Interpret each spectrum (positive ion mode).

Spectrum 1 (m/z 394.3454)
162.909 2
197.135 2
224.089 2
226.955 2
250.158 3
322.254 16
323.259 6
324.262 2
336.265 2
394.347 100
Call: Ion formula probably C28H44N+. Confidence 0.73. Retention 9.0 min.
Structure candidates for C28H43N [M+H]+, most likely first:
  DODPA, CC(C)(C)CC(C)(C)c1ccc(Nc2ccc(C(C)(C)CC(C)(C)C)cc2)cc1 26%
  something else 74%
Peaks:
  197.135 = C15H17+
  322.254 = C23H32N+ (C5H12 lost)
  336.265 = C24H34N+ (C4H10 lost)
  394.347 = C28H44N+ (precursor)

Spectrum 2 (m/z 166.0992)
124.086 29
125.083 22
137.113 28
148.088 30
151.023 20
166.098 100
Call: Ion formula probably C8H12N3O+. This scan alone may not settle the call. Confidence 0.70. Retention 9.1 min.
Structure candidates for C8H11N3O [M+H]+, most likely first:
  N-(4,6-dimethylpyrimidin-2-yl)acetamide, CC(=O)Nc1nc(C)cc(C)n1 22%
  N-(2,4-diaminophenyl)acetamide, CC(=O)Nc1ccc(N)cc1N 3%
  something else 75%
Peaks:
  124.086 = C6H10N3+ (C2H2O lost)
  148.088 = C8H10N3+ (H2O lost)
  166.098 = C8H12N3O+ (precursor)

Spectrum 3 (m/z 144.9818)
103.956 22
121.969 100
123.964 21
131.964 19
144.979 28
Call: Reads as inorganic or metal-containing ion. Confidence 0.80. Retention 9.1 min.

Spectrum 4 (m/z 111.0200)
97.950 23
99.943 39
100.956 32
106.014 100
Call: Ion formula probably C2H8O3P+. This scan alone may not settle the call. Retention 9.2 min.

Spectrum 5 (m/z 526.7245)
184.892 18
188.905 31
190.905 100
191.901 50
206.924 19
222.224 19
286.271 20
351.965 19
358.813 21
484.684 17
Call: Reads as inorganic or metal-containing ion. This scan alone may not settle the call. Confidence 0.71. Retention 9.2 min.

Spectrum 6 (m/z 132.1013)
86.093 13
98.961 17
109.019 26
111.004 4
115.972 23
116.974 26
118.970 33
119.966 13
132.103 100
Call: Ion formula probably C6H14NO2+. Much of the strong signal is not assigned to this ion. Retention 9.3 min.

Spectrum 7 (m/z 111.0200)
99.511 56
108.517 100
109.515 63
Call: Ion formula probably C2H8O3P+. This scan alone may not settle the call. Retention 9.3 min.

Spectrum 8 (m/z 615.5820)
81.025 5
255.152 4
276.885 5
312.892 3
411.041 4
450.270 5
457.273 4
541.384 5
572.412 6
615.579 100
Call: Composition C38H76N2NaO2+; not identified further. This ion alone may not settle the call. Retention 9.5 min.

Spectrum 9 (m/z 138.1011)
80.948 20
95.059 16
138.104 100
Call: Ion formula probably C7H12N3+. This scan alone may not settle the call. Retention 9.5 min.

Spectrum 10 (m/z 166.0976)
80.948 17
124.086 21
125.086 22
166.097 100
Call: Composition C8H12N3O+; not identified further. This scan alone may not settle the call. Retention 9.5 min.

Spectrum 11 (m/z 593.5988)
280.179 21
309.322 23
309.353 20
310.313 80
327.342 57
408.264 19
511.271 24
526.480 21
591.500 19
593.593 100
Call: Likely formula C38H76N2O2 ([M+H]+, ion C38H77N2O2+). Much of the strong signal is not assigned to this ion. Retention 9.5 min.

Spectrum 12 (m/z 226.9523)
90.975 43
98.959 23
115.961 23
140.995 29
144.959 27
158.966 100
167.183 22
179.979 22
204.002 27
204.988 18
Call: Probably not a sample metabolite as such: salt cluster ion, C3HO4F3Na3+. This scan alone may not settle the call. Confidence 0.95. Retention 9.6 min.

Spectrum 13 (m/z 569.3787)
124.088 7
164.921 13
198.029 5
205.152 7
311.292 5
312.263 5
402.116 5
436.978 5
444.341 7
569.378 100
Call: Ion formula probably C33H54NaO6+. This ion alone may not settle the call. Retention 9.7 min.

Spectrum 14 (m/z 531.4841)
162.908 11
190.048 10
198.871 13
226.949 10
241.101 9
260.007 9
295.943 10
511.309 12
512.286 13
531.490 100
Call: Composition C32H64N2NaO2+; not identified further. This ion alone may not settle the call. Retention 9.7 min.

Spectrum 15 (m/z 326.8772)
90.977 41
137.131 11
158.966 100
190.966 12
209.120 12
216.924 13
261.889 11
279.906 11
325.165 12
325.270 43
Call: Reads as inorganic or metal-containing ion. This scan alone may not settle the call. Confidence 0.73. Retention 9.8 min.

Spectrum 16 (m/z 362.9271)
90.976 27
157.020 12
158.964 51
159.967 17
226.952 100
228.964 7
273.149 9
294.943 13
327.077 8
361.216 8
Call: Reads as inorganic or metal-containing ion. Confidence 0.80. Retention 10.0 min.

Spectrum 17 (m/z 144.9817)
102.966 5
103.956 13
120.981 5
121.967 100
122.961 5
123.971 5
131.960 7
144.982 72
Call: Reads as inorganic or metal-containing ion. Confidence 0.80. Retention 10.0 min.

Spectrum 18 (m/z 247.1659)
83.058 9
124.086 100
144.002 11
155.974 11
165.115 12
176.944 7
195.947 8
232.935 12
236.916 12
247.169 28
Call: Ion formula probably C11H23N2O4+. Much of the strong signal is not assigned to this ion. Retention 10.0 min.

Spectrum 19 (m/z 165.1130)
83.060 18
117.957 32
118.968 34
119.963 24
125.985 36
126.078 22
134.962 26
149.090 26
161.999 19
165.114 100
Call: Ion formula probably C8H13N4+. This scan alone may not settle the call. Much of the strong signal is not assigned to this ion. Retention 10.0 min.

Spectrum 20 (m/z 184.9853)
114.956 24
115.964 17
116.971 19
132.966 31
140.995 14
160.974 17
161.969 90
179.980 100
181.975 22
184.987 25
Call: Reads as inorganic or metal-containing ion. Confidence 0.80. Retention 10.0 min.

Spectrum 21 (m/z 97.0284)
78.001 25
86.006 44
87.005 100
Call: Ion formula probably C5H5O2+. This scan alone may not settle the call. Much of the strong signal is not assigned to this ion. Retention 10.0 min.

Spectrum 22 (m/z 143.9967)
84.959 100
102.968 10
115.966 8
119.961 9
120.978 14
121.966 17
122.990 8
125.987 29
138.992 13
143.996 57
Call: Reads as inorganic or metal-containing ion. Confidence 0.80. Retention 10.0 min.

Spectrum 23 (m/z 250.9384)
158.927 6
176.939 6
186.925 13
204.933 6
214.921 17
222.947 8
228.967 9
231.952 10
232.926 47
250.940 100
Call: Ion formula probably C4H5NaO7PS+. This scan alone may not settle the call. Retention 10.0 min.

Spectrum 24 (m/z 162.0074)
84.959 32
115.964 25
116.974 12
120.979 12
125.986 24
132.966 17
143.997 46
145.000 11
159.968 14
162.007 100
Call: Reads as inorganic or metal-containing ion. This scan alone may not settle the call. Confidence 0.77. Retention 10.0 min.

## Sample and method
Sample origin: Homo sapiens
Mass spectrometer: maXis
Study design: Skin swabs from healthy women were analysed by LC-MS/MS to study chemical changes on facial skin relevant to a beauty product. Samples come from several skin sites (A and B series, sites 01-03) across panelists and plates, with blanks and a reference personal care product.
Extract: ethanol-water 1:1
Clinical group: healthy
Method: C18 reverse phase, ESI positive, maXis
Material: facial skin swab
Title: Shiseido skin samples
Repository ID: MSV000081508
